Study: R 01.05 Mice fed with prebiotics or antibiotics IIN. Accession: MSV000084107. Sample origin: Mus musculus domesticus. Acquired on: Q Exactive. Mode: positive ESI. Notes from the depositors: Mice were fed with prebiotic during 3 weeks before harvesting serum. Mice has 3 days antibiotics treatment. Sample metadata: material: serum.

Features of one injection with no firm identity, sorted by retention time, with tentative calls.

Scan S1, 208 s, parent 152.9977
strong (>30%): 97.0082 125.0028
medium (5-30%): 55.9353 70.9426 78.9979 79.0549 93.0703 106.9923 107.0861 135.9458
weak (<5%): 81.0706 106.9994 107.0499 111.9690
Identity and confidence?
Likely metal adduct ion. Confidence 0.77.

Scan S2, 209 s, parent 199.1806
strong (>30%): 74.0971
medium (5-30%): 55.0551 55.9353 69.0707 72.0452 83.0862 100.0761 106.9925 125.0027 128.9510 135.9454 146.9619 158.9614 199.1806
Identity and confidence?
Tentative composition C11H23N2O+. Confidence 0.57.
Assigned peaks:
m/z 199.1806 C11H23N2O+ precursor
m/z 100.0761 C5H10NO+ (C6H13N lost)
m/z 83.0862 C6H11+
m/z 74.0971 C4H12N+
m/z 72.0452 C3H6NO+
m/z 69.0707 C5H9+
m/z 55.0551 C4H7+
Candidates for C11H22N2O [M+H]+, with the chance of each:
35% 3-cyclohexyl-1,1-diethylurea, CCN(CC)C(=O)NC1CCCCC1
65% not listed

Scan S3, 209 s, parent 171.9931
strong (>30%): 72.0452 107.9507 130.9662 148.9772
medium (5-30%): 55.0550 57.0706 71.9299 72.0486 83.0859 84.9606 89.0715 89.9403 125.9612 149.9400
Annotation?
Likely inorganic or metal-containing ion. Confidence 0.80.

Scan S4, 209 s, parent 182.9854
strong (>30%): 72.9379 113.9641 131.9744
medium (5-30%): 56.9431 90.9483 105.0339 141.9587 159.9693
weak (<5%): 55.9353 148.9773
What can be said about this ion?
Likely inorganic or metal-containing ion. Confidence 0.80.

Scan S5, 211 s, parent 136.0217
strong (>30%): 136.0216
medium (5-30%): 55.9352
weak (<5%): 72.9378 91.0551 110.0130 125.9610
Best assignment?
Likely inorganic or metal-containing ion. Confidence 0.80.

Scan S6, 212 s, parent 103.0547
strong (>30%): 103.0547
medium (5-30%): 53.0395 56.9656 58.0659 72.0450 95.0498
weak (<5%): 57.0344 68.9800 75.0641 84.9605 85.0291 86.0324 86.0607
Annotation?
Tentative composition C8H7+.

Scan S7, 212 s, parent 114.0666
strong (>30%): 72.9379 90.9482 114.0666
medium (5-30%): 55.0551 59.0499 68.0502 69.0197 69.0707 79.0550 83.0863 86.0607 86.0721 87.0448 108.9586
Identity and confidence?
Tentative composition C4H8N3O+.

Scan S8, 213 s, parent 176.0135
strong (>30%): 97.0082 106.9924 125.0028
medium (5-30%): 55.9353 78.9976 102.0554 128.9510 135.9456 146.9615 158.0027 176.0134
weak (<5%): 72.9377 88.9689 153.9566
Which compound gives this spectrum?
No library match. Formula: undetermined. Losses from the precursor: H2O to 158.0027.

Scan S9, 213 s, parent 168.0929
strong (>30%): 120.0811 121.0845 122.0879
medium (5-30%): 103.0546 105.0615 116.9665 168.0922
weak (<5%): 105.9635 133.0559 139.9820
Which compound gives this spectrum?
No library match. Formula: undetermined. Losses from the precursor: CH2O2 to 122.0879.

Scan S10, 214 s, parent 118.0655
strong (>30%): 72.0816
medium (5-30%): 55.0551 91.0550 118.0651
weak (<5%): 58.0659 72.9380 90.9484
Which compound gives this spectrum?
Tentative composition C8H8N+. Some main peaks are unassigned, so the spectrum may be mixed.

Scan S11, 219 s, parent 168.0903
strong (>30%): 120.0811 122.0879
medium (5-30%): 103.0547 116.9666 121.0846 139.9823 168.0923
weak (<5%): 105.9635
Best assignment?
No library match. Formula: undetermined.

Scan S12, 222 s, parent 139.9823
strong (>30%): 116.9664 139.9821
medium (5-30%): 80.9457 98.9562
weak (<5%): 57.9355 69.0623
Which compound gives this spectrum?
Likely inorganic or metal-containing ion. Confidence 0.80.

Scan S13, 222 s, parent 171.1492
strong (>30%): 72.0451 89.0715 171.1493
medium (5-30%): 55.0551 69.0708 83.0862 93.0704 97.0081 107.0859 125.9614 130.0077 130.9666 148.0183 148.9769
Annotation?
Likely formula C9H18N2O ([M+H]+, ion C9H19N2O+). Confidence 0.90.
Assigned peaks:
m/z 171.1493 C9H19N2O+ precursor
m/z 107.0859 C8H11+ (CH8N2O lost)
m/z 93.0704 C7H9+ (C2H10N2O lost)
m/z 89.0715 C3H9N2O+ (C6H10 lost)
m/z 83.0862 C6H11+ (C3H8N2O lost)
m/z 72.0451 C3H6NO+ (C6H13N lost)
m/z 69.0708 C5H9+
m/z 55.0551 C4H7+
Candidates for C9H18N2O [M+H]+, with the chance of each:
37% 3-Cyclohexyl-1,1-dimethylurea, CN(C)C(=O)NC1CCCCC1
63% not listed

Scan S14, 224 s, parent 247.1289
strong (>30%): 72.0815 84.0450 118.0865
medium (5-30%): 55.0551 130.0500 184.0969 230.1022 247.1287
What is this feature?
[M+H]+ of C10H18N2O5, probably gamma-glutamylvaline, CC(C)C(NC(=O)CCC(N)C(=O)O)C(=O)O. Likely class: Carboxylic acids and derivatives. Confidence 0.71.
Assigned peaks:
m/z 247.1287 C10H19N2O5+ precursor
m/z 184.0969 C9H14NO3+ (CH5NO2 lost)
m/z 130.0500 C5H8NO3+ (*C(=O)CCC(N)C(=O)O)
m/z 118.0865 C5H12NO2+ (*NC(C(=O)O)C(C)C)
m/z 84.0450 C4H6NO+
m/z 72.0815 C4H10N+ valine immonium
m/z 55.0551 C4H7+
Candidates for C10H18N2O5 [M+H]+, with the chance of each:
71% gamma-glutamylvaline, CC(C)C(NC(=O)CCC(N)C(=O)O)C(=O)O
4% 2-amino-5-[[(1S)-1-carboxybutyl]amino]-5-oxopentanoic acid, CCCC(NC(=O)CCC(N)C(=O)O)C(=O)O
25% not listed

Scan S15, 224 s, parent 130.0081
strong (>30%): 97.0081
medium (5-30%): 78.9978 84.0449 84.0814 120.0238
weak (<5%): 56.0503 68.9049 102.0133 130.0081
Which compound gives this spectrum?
Likely aluminium adduct ion: AlC3H5NO3+. Confidence 0.52.

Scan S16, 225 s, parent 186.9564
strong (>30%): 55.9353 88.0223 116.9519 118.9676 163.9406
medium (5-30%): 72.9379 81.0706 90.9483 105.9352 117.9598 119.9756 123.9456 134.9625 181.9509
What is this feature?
Likely inorganic or metal-containing ion. Confidence 0.80.

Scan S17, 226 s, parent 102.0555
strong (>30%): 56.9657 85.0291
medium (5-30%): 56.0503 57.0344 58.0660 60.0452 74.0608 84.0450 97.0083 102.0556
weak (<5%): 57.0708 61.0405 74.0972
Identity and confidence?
Likely formula C4H7NO2 ([M+H]+, ion C4H8NO2+). Confidence 0.73.
Assigned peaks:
m/z 102.0556 C4H8NO2+ precursor
m/z 85.0291 C4H5O2+ (NH3 lost)
m/z 84.0450 C4H6NO+ (H2O lost)
m/z 74.0608 C3H8NO+ (CO lost)
m/z 60.0452 C2H6NO+ (C2H2O lost)
m/z 58.0660 C3H8N+ (CO2 lost)
m/z 57.0344 C3H5O+ (CH3NO lost)
m/z 56.0503 C3H6N+ (CH2O2 lost)
Candidates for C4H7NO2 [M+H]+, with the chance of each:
27% Acetoacetamide, CC(=O)CC(N)=O
73% not listed

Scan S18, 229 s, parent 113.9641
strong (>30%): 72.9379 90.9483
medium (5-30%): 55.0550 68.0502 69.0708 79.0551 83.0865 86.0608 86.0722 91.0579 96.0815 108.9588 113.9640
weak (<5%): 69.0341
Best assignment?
Likely iron adduct ion: FeC2H4NO+. Confidence 0.97.

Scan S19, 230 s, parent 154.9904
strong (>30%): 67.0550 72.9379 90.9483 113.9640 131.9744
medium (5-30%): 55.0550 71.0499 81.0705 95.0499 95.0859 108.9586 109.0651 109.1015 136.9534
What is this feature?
Likely iron adduct ion: FeC4H7N2O+. Confidence 0.95.

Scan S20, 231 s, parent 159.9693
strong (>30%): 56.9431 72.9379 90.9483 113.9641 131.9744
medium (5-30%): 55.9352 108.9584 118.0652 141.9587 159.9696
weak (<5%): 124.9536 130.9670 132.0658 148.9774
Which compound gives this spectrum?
Likely inorganic or metal-containing ion. Confidence 0.80.

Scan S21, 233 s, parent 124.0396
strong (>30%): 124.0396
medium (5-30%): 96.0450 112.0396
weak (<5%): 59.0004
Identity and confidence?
Likely formula C6H5NO2 ([M+H]+, ion C6H6NO2+). Confidence 0.84.
Assigned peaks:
m/z 124.0396 C6H6NO2+ precursor
m/z 96.0450 C5H6NO+ (CO lost)
Candidates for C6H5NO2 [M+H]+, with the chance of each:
27% Picolinic acid, O=C(O)c1ccccn1
73% not listed

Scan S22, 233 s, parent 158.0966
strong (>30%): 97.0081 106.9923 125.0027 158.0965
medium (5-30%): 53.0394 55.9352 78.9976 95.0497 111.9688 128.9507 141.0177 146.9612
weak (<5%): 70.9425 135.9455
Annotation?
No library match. Formula: undetermined.

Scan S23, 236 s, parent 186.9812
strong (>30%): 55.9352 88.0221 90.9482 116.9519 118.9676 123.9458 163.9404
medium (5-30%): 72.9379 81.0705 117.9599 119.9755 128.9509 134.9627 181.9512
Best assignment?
Likely inorganic or metal-containing ion. Confidence 0.80.

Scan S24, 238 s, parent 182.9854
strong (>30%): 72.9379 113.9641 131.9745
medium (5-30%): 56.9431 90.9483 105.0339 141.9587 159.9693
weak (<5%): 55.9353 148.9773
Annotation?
Likely inorganic or metal-containing ion. Confidence 0.80.

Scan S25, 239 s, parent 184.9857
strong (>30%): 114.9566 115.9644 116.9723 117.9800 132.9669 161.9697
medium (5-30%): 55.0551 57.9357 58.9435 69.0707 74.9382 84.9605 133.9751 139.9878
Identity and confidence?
Likely inorganic or metal-containing ion. Confidence 0.80.

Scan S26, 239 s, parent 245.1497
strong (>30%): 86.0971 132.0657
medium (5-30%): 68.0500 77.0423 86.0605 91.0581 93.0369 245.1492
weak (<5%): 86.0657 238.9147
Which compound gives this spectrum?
Tentatively CC(C)CC(N)C(=O)N1CC(O)CC1C(=O)O or a related isomer (C11H20N2O4, [M+H]+). Confidence 0.69.
Assigned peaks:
m/z 245.1492 C11H21N2O4+ precursor
m/z 132.0657 C5H10NO3+
m/z 86.0971 C5H12N+
m/z 86.0605 C4H8NO+
m/z 68.0500 C4H6N+
Candidates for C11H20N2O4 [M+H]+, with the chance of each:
69% CC(C)CC(N)C(=O)N1CC(O)CC1C(=O)O
13% isoleucyl-hydroxyproline, CCC(C)C(N)C(=O)N1CC(O)CC1C(=O)O
18% not listed

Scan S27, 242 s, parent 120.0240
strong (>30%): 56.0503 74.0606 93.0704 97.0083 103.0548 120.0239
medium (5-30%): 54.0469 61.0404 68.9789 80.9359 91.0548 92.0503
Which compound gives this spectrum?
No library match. Formula: undetermined.

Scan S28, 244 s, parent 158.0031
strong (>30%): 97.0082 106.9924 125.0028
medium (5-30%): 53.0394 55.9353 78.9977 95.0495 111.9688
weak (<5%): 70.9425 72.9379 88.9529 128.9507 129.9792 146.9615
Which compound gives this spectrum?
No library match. Formula: undetermined.

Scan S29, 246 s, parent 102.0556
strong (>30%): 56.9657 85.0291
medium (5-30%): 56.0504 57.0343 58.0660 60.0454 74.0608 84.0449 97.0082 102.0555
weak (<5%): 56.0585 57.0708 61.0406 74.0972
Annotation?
Likely formula C4H7NO2 ([M+H]+, ion C4H8NO2+). Confidence 0.74.
Assigned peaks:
m/z 102.0555 C4H8NO2+ precursor
m/z 85.0291 C4H5O2+ (NH3 lost)
m/z 84.0449 C4H6NO+ (H2O lost)
m/z 74.0608 C3H8NO+ (CO lost)
m/z 60.0454 C2H6NO+ (C2H2O lost)
m/z 58.0660 C3H8N+ (CO2 lost)
m/z 57.0343 C3H5O+ (CH3NO lost)
m/z 56.0504 C3H6N+ (CH2O2 lost)
Candidates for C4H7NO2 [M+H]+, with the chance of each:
27% Acetoacetamide, CC(=O)CC(N)=O
73% not listed
